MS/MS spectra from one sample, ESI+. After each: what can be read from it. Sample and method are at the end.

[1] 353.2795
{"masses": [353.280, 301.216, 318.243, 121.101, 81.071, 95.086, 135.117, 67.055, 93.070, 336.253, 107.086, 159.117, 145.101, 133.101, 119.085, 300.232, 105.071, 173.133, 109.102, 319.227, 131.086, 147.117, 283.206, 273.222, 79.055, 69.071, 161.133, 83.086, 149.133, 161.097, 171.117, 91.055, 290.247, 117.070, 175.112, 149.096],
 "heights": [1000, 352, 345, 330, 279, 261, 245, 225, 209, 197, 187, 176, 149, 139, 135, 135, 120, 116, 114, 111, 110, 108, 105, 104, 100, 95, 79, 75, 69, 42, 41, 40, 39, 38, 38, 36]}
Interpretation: Precursor loses NH3 to 336.253, H2O + NH3 to 318.243. Ranked ion formulas (unconfirmed): C20H37N2O3+, score 0.90. If right, neutral C20H36N2O3, [M+H]+. If C20H37N2O3+: peaks explained: 336.253 C20H34NO3+, 318.243 C20H32NO2+, 300.232 C20H30NO+, 273.222 C19H29O+, 175.112 C12H15O+, 173.133 C13H17+, 171.117 C13H15+, 161.133 C12H17+, 161.097 C11H13O+, 159.117 C12H15+, 149.133 C11H17+, 149.096 C10H13O+, 147.117 C11H15+, 145.101 C11H13+, 135.117 C10H15+, 133.101 C10H13+, 131.086 C10H11+, 121.101 C9H13+, 119.085 C9H11+, 117.070 C9H9+, 109.102 C8H13+, 107.086 C8H11+, 105.071 C8H9+, 95.086 C7H11+, 93.070 C7H9+, 91.055 C7H7+, 83.086 C6H11+, 81.071 C6H9+, 79.055 C6H7+, 69.071 C5H9+, 67.055 C5H7+. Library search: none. Collision energy 27.5.

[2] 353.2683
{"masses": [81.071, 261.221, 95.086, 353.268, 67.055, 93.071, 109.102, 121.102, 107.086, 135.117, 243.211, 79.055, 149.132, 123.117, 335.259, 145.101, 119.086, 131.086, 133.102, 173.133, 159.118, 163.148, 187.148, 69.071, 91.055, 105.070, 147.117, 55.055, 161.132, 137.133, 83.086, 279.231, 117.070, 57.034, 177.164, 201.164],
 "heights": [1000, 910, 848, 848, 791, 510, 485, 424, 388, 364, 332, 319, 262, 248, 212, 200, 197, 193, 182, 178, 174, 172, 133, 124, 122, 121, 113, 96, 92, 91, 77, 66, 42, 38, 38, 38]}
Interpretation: Tentatively the lipid MG 18:3 (C21H36O4, [M+H]+). Estimated probability 0.57. Collision energy 27.5.
Peaks: m/z 55.055 C4H7+; m/z 67.055 C5H7+; m/z 69.071 C5H9+; m/z 79.055 C6H7+; m/z 81.071 C6H9+; m/z 83.086 C6H11+; m/z 91.055 C7H7+; m/z 93.071 C7H9+; m/z 95.086 C7H11+; m/z 105.070 C8H9+; m/z 107.086 C8H11+; m/z 109.102 C8H13+; m/z 117.070 C9H9+; m/z 119.086 C9H11+; m/z 121.102 C9H13+; m/z 123.117 C9H15+; m/z 131.086 C10H11+; m/z 133.102 C10H13+; m/z 135.117 C10H15+; m/z 137.133 C10H17+; m/z 145.101 C11H13+; m/z 147.117 C11H15+; m/z 149.132 C11H17+; m/z 159.118 C12H15+ (C9H22O4 lost); m/z 161.132 C12H17+ (C9H20O4 lost); m/z 163.148 C12H19+ (C9H18O4 lost); m/z 173.133 C13H17+ (C8H20O4 lost); m/z 187.148 C14H19+ (C7H18O4 lost); m/z 243.211 C18H27+ (C3H10O4 lost); m/z 261.221 C18H29O+ (C3H8O3 lost); m/z 335.259 C21H35O3+ (H2O lost); m/z 353.268 C21H37O4+ precursor

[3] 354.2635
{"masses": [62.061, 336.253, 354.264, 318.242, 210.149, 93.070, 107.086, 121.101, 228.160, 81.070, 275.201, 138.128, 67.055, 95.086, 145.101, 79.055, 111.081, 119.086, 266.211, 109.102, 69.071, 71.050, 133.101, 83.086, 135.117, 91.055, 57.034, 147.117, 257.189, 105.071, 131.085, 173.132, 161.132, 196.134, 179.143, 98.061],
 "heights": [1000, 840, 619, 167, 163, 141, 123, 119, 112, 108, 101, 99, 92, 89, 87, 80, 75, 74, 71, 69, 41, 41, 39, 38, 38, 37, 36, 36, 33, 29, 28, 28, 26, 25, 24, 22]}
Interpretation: Likely formula C20H35NO4 ([M+H]+, ion C20H36NO4+). Estimated probability 0.80. Collision energy 27.5.
Peaks: m/z 62.061 C2H8NO+; m/z 67.055 C5H7+; m/z 69.071 C5H9+; m/z 71.050 C4H7O+; m/z 79.055 C6H7+; m/z 81.070 C6H9+; m/z 93.070 C7H9+; m/z 95.086 C7H11+; m/z 107.086 C8H11+; m/z 109.102 C8H13+; m/z 111.081 C7H11O+; m/z 119.086 C9H11+; m/z 121.101 C9H13+; m/z 138.128 C9H16N+; m/z 145.101 C11H13+; m/z 210.149 C12H20NO2+ (C8H16O2 lost); m/z 228.160 C12H22NO3+ (C8H14O lost); m/z 266.211 C16H28NO2+ (C4H8O2 lost); m/z 275.201 C18H27O2+ (C2H9NO2 lost); m/z 318.242 C20H32NO2+ (2 H2O lost); m/z 336.253 C20H34NO3+ (H2O lost); m/z 354.264 C20H36NO4+ precursor

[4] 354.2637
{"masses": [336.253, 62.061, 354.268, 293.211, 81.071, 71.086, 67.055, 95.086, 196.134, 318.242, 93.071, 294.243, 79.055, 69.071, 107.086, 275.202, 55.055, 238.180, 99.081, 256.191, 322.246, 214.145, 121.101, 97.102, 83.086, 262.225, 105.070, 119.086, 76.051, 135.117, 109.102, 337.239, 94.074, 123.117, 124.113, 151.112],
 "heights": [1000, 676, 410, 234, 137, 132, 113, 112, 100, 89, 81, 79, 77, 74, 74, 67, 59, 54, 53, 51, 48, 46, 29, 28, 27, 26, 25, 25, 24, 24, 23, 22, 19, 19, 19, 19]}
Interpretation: Tentatively the lipid NAE 18:3;O2 (C20H35NO4, [M+H]+). Estimated probability 0.77. Collision energy 27.5.
Peaks: m/z 55.055 C4H7+; m/z 62.061 C2H8NO+; m/z 67.055 C5H7+; m/z 69.071 C5H9+; m/z 71.086 C5H11+; m/z 79.055 C6H7+; m/z 81.071 C6H9+; m/z 93.071 C7H9+; m/z 95.086 C7H11+; m/z 99.081 C6H11O+; m/z 107.086 C8H11+; m/z 196.134 C11H18NO2+ (C9H18O2 lost); m/z 214.145 C11H20NO3+ (C9H16O lost); m/z 238.180 C14H24NO2+ (C6H12O2 lost); m/z 256.191 C14H26NO3+ (C6H10O lost); m/z 275.202 C18H27O2+ (C2H9NO2 lost); m/z 293.211 C18H29O3+ (C2H7NO lost); m/z 294.243 C18H32NO2+ (C2H4O2 lost); m/z 336.253 C20H34NO3+ (H2O lost); m/z 354.268 C20H36NO4+ precursor

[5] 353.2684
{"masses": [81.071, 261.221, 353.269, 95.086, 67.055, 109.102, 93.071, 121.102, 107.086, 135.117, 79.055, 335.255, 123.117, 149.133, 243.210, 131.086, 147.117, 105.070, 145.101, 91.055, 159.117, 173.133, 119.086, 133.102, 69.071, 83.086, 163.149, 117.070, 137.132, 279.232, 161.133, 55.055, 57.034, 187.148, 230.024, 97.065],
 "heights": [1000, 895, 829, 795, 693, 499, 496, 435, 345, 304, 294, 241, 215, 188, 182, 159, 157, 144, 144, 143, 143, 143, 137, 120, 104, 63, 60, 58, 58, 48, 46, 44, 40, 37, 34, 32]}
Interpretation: Tentatively the lipid MG 18:3 (C21H36O4, [M+H]+). Estimated probability 0.57. Collision energy 27.5.
Peaks: m/z 55.055 C4H7+; m/z 57.034 C3H5O+; m/z 67.055 C5H7+; m/z 69.071 C5H9+; m/z 79.055 C6H7+; m/z 81.071 C6H9+; m/z 83.086 C6H11+; m/z 91.055 C7H7+; m/z 93.071 C7H9+; m/z 95.086 C7H11+; m/z 105.070 C8H9+; m/z 107.086 C8H11+; m/z 109.102 C8H13+; m/z 117.070 C9H9+; m/z 119.086 C9H11+; m/z 121.102 C9H13+; m/z 123.117 C9H15+; m/z 131.086 C10H11+; m/z 133.102 C10H13+; m/z 135.117 C10H15+; m/z 137.132 C10H17+; m/z 145.101 C11H13+; m/z 147.117 C11H15+; m/z 149.133 C11H17+; m/z 159.117 C12H15+ (C9H22O4 lost); m/z 161.133 C12H17+ (C9H20O4 lost); m/z 163.149 C12H19+ (C9H18O4 lost); m/z 173.133 C13H17+ (C8H20O4 lost); m/z 243.210 C18H27+ (C3H10O4 lost); m/z 261.221 C18H29O+ (C3H8O3 lost); m/z 279.232 C18H31O2+ (C3H6O2 lost); m/z 353.269 C21H37O4+ precursor

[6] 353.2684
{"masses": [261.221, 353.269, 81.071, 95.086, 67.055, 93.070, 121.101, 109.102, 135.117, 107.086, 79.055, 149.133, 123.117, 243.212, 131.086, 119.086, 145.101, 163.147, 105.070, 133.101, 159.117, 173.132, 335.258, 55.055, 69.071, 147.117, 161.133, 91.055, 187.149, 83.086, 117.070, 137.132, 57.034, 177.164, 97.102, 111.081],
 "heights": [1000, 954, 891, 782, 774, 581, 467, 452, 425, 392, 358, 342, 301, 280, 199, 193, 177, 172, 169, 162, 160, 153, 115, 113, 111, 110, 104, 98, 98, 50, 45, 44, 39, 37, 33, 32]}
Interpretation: Tentatively the lipid MG 18:3 (C21H36O4, [M+H]+). Estimated probability 0.57. Collision energy 27.5.
Peaks: m/z 55.055 C4H7+; m/z 67.055 C5H7+; m/z 69.071 C5H9+; m/z 79.055 C6H7+; m/z 81.071 C6H9+; m/z 83.086 C6H11+; m/z 91.055 C7H7+; m/z 93.070 C7H9+; m/z 95.086 C7H11+; m/z 105.070 C8H9+; m/z 107.086 C8H11+; m/z 109.102 C8H13+; m/z 117.070 C9H9+; m/z 119.086 C9H11+; m/z 121.101 C9H13+; m/z 123.117 C9H15+; m/z 131.086 C10H11+; m/z 133.101 C10H13+; m/z 135.117 C10H15+; m/z 137.132 C10H17+; m/z 145.101 C11H13+; m/z 147.117 C11H15+; m/z 149.133 C11H17+; m/z 159.117 C12H15+ (C9H22O4 lost); m/z 161.133 C12H17+ (C9H20O4 lost); m/z 163.147 C12H19+ (C9H18O4 lost); m/z 173.132 C13H17+ (C8H20O4 lost); m/z 187.149 C14H19+ (C7H18O4 lost); m/z 243.212 C18H27+ (C3H10O4 lost); m/z 261.221 C18H29O+ (C3H8O3 lost); m/z 335.258 C21H35O3+ (H2O lost); m/z 353.269 C21H37O4+ precursor

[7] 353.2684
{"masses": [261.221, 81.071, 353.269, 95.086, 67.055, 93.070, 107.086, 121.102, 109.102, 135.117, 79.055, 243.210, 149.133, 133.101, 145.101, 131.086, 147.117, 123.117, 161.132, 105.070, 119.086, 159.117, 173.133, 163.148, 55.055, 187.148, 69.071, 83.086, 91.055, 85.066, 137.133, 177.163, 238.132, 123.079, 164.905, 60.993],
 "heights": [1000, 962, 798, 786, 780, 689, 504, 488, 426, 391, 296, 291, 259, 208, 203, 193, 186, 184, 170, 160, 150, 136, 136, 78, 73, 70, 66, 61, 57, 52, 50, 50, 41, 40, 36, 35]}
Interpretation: Tentatively the lipid MG 18:3 (C21H36O4, [M+H]+). Estimated probability 0.57. Collision energy 27.5.
Peaks: m/z 55.055 C4H7+; m/z 67.055 C5H7+; m/z 69.071 C5H9+; m/z 79.055 C6H7+; m/z 81.071 C6H9+; m/z 83.086 C6H11+; m/z 85.066 C5H9O+; m/z 91.055 C7H7+; m/z 93.070 C7H9+; m/z 95.086 C7H11+; m/z 105.070 C8H9+; m/z 107.086 C8H11+; m/z 109.102 C8H13+; m/z 119.086 C9H11+; m/z 121.102 C9H13+; m/z 123.117 C9H15+; m/z 131.086 C10H11+; m/z 133.101 C10H13+; m/z 135.117 C10H15+; m/z 137.133 C10H17+; m/z 145.101 C11H13+; m/z 147.117 C11H15+; m/z 149.133 C11H17+; m/z 159.117 C12H15+ (C9H22O4 lost); m/z 161.132 C12H17+ (C9H20O4 lost); m/z 163.148 C12H19+ (C9H18O4 lost); m/z 173.133 C13H17+ (C8H20O4 lost); m/z 187.148 C14H19+ (C7H18O4 lost); m/z 261.221 C18H29O+ (C3H8O3 lost); m/z 353.269 C21H37O4+ precursor

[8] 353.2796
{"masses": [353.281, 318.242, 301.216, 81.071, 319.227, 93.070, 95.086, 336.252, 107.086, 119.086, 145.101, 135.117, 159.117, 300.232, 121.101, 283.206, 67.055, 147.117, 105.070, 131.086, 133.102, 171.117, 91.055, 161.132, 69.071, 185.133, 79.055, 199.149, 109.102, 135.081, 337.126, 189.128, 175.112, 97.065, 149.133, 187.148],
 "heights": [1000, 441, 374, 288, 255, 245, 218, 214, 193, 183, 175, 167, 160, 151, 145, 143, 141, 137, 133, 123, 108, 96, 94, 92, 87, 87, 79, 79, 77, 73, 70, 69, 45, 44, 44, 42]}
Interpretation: Precursor loses H2O + NH3 to 318.242. Small ions: 161.132 C12H17+, 149.133 C11H17+, 147.117 C11H15+, 145.101 C11H13+, 135.117 C10H15+, 135.081 C9H11O+, 133.102 C10H13+, 131.086 C10H11+, 121.101 C9H13+, 119.086 C9H11+, 109.102 C8H13+, 107.086 C8H11+, 105.070 C8H9+, 97.065 C6H9O+, 95.086 C7H11+, 93.070 C7H9+, 91.055 C7H7+. Commonly read as 91.055 (benzyl or tropylium), though other structures fit. No confident formula. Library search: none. Collision energy 27.5.

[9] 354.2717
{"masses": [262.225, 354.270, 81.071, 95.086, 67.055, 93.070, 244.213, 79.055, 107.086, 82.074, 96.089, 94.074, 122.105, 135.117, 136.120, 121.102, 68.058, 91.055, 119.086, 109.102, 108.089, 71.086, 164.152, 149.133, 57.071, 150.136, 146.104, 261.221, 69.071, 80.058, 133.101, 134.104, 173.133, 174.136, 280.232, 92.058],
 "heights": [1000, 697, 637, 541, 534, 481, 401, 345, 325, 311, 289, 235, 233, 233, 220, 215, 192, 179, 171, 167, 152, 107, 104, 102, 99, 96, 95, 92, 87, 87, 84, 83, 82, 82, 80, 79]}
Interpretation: Small ions: 149.133 C11H17+, 135.117 C10H15+, 121.102 C9H13+, 119.086 C9H11+, 109.102 C8H13+, 107.086 C8H11+, 95.086 C7H11+, 93.070 C7H9+, 91.055 C7H7+, 79.055 C6H7+, 69.071 C5H9+. Commonly read as 91.055 (benzyl or tropylium), though other structures fit. No confident formula. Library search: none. Collision energy 27.5.

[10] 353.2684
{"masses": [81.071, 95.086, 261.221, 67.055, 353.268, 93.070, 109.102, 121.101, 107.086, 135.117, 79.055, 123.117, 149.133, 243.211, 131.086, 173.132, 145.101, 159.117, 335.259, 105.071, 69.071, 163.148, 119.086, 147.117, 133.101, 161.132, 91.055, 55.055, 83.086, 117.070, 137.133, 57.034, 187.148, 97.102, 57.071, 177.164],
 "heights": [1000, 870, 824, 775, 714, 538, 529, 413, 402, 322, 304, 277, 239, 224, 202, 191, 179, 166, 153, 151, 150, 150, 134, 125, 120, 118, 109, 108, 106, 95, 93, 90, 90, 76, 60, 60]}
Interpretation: Tentatively the lipid MG 18:3 (C21H36O4, [M+H]+). Estimated probability 0.57. Collision energy 27.5.
Peaks: m/z 57.034 C3H5O+; m/z 57.071 C4H9+; m/z 67.055 C5H7+; m/z 69.071 C5H9+; m/z 79.055 C6H7+; m/z 81.071 C6H9+; m/z 83.086 C6H11+; m/z 91.055 C7H7+; m/z 93.070 C7H9+; m/z 95.086 C7H11+; m/z 97.102 C7H13+; m/z 105.071 C8H9+; m/z 107.086 C8H11+; m/z 109.102 C8H13+; m/z 117.070 C9H9+; m/z 119.086 C9H11+; m/z 121.101 C9H13+; m/z 123.117 C9H15+; m/z 131.086 C10H11+; m/z 133.101 C10H13+; m/z 135.117 C10H15+; m/z 137.133 C10H17+; m/z 145.101 C11H13+; m/z 147.117 C11H15+; m/z 149.133 C11H17+; m/z 159.117 C12H15+ (C9H22O4 lost); m/z 161.132 C12H17+ (C9H20O4 lost); m/z 163.148 C12H19+ (C9H18O4 lost); m/z 173.132 C13H17+ (C8H20O4 lost); m/z 177.164 C13H21+ (C8H16O4 lost); m/z 187.148 C14H19+ (C7H18O4 lost); m/z 243.211 C18H27+ (C3H10O4 lost); m/z 261.221 C18H29O+ (C3H8O3 lost); m/z 335.259 C21H35O3+ (H2O lost); m/z 353.268 C21H37O4+ precursor

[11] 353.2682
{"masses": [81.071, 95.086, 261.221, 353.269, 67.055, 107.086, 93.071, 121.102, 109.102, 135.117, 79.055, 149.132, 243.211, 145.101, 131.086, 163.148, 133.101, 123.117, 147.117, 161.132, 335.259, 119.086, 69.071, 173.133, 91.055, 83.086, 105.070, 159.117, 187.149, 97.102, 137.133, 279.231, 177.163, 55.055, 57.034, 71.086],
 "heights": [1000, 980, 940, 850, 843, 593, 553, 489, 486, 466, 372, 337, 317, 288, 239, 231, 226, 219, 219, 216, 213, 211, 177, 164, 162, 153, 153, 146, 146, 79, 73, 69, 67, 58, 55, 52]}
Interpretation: Tentatively the lipid MG 18:3 (C21H36O4, [M+H]+). Estimated probability 0.57. Collision energy 27.5.
Peaks: m/z 57.034 C3H5O+; m/z 67.055 C5H7+; m/z 69.071 C5H9+; m/z 71.086 C5H11+; m/z 79.055 C6H7+; m/z 81.071 C6H9+; m/z 83.086 C6H11+; m/z 91.055 C7H7+; m/z 93.071 C7H9+; m/z 95.086 C7H11+; m/z 97.102 C7H13+; m/z 105.070 C8H9+; m/z 107.086 C8H11+; m/z 109.102 C8H13+; m/z 119.086 C9H11+; m/z 121.102 C9H13+; m/z 123.117 C9H15+; m/z 131.086 C10H11+; m/z 133.101 C10H13+; m/z 135.117 C10H15+; m/z 137.133 C10H17+; m/z 145.101 C11H13+; m/z 147.117 C11H15+; m/z 149.132 C11H17+; m/z 159.117 C12H15+ (C9H22O4 lost); m/z 161.132 C12H17+ (C9H20O4 lost); m/z 163.148 C12H19+ (C9H18O4 lost); m/z 173.133 C13H17+ (C8H20O4 lost); m/z 187.149 C14H19+ (C7H18O4 lost); m/z 243.211 C18H27+ (C3H10O4 lost); m/z 261.221 C18H29O+ (C3H8O3 lost); m/z 335.259 C21H35O3+ (H2O lost); m/z 353.269 C21H37O4+ precursor

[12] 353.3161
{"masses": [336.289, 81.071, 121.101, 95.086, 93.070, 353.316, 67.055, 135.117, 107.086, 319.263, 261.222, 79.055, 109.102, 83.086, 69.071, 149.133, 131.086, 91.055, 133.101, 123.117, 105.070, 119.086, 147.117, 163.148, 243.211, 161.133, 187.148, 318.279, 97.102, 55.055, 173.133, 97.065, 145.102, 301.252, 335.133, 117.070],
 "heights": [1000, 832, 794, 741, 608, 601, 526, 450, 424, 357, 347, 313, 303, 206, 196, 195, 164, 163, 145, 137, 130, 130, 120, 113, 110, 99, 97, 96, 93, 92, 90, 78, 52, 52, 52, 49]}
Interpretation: Tentative composition C21H41N2O2+. Estimated probability 0.79. Collision energy 27.5.
Peaks: m/z 55.055 C4H7+; m/z 67.055 C5H7+; m/z 69.071 C5H9+; m/z 79.055 C6H7+; m/z 81.071 C6H9+; m/z 83.086 C6H11+; m/z 91.055 C7H7+; m/z 93.070 C7H9+; m/z 95.086 C7H11+; m/z 97.065 C6H9O+; m/z 97.102 C7H13+; m/z 105.070 C8H9+; m/z 107.086 C8H11+; m/z 109.102 C8H13+; m/z 117.070 C9H9+; m/z 119.086 C9H11+; m/z 121.101 C9H13+; m/z 123.117 C9H15+; m/z 131.086 C10H11+; m/z 133.101 C10H13+; m/z 135.117 C10H15+; m/z 145.102 C11H13+; m/z 147.117 C11H15+; m/z 149.133 C11H17+; m/z 161.133 C12H17+ (C9H24N2O2 lost); m/z 163.148 C12H19+ (C9H22N2O2 lost); m/z 173.133 C13H17+ (C8H24N2O2 lost); m/z 187.148 C14H19+ (C7H22N2O2 lost); m/z 243.211 C18H27+ (C3H14N2O2 lost); m/z 261.222 C18H29O+ (C3H12N2O lost); m/z 318.279 C21H36NO+ (H2O + NH3 lost); m/z 336.289 C21H38NO2+ (NH3 lost); m/z 353.316 C21H41N2O2+ precursor

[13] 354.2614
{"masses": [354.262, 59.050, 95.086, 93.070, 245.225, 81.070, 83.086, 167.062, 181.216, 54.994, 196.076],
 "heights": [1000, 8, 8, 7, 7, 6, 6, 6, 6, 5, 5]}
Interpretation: Tentative composition C18H37NNaO4+. Estimated probability 0.52. Collision energy 27.5.
Peaks: m/z 59.050 C3H7O+; m/z 81.070 C6H9+; m/z 83.086 C6H11+; m/z 93.070 C7H9+; m/z 95.086 C7H11+; m/z 354.262 C18H37NNaO4+ precursor

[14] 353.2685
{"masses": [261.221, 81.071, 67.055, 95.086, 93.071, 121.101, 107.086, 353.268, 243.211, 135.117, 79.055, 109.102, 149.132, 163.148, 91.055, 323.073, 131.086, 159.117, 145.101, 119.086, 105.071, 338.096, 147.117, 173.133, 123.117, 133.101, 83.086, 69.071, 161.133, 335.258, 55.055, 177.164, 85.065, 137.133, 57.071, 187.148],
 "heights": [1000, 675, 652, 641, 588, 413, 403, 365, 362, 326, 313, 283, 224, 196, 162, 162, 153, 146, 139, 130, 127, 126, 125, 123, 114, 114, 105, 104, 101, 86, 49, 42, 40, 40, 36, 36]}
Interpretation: Tentatively the lipid MG 18:3 (C21H36O4, [M+H]+). Estimated probability 0.57. Collision energy 27.5.
Peaks: m/z 55.055 C4H7+; m/z 67.055 C5H7+; m/z 69.071 C5H9+; m/z 79.055 C6H7+; m/z 81.071 C6H9+; m/z 83.086 C6H11+; m/z 85.065 C5H9O+; m/z 91.055 C7H7+; m/z 93.071 C7H9+; m/z 95.086 C7H11+; m/z 105.071 C8H9+; m/z 107.086 C8H11+; m/z 109.102 C8H13+; m/z 119.086 C9H11+; m/z 121.101 C9H13+; m/z 123.117 C9H15+; m/z 131.086 C10H11+; m/z 133.101 C10H13+; m/z 135.117 C10H15+; m/z 137.133 C10H17+; m/z 145.101 C11H13+; m/z 147.117 C11H15+; m/z 149.132 C11H17+; m/z 159.117 C12H15+ (C9H22O4 lost); m/z 161.133 C12H17+ (C9H20O4 lost); m/z 163.148 C12H19+ (C9H18O4 lost); m/z 173.133 C13H17+ (C8H20O4 lost); m/z 177.164 C13H21+ (C8H16O4 lost); m/z 243.211 C18H27+ (C3H10O4 lost); m/z 261.221 C18H29O+ (C3H8O3 lost); m/z 335.258 C21H35O3+ (H2O lost); m/z 353.268 C21H37O4+ precursor

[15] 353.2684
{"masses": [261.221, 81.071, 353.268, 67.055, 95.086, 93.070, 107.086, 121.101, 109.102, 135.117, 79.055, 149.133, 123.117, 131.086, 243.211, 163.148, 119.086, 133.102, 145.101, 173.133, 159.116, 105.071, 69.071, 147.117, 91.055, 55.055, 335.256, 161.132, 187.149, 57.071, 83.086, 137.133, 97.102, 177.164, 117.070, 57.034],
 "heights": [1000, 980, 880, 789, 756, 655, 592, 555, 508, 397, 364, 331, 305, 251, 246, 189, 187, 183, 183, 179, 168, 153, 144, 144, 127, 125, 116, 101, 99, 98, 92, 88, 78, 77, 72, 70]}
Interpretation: Tentatively the lipid MG 18:3 (C21H36O4, [M+H]+). Estimated probability 0.57. Collision energy 27.5.
Peaks: m/z 55.055 C4H7+; m/z 57.034 C3H5O+; m/z 57.071 C4H9+; m/z 67.055 C5H7+; m/z 69.071 C5H9+; m/z 79.055 C6H7+; m/z 81.071 C6H9+; m/z 83.086 C6H11+; m/z 91.055 C7H7+; m/z 93.070 C7H9+; m/z 95.086 C7H11+; m/z 97.102 C7H13+; m/z 105.071 C8H9+; m/z 107.086 C8H11+; m/z 109.102 C8H13+; m/z 117.070 C9H9+; m/z 119.086 C9H11+; m/z 121.101 C9H13+; m/z 123.117 C9H15+; m/z 131.086 C10H11+; m/z 133.102 C10H13+; m/z 135.117 C10H15+; m/z 137.133 C10H17+; m/z 145.101 C11H13+; m/z 147.117 C11H15+; m/z 149.133 C11H17+; m/z 159.116 C12H15+ (C9H22O4 lost); m/z 161.132 C12H17+ (C9H20O4 lost); m/z 163.148 C12H19+ (C9H18O4 lost); m/z 173.133 C13H17+ (C8H20O4 lost); m/z 177.164 C13H21+ (C8H16O4 lost); m/z 187.149 C14H19+ (C7H18O4 lost); m/z 243.211 C18H27+ (C3H10O4 lost); m/z 261.221 C18H29O+ (C3H8O3 lost); m/z 353.268 C21H37O4+ precursor

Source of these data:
Source given for the study: Astragalus membranaceus
MS platform: Q Exactive
Study: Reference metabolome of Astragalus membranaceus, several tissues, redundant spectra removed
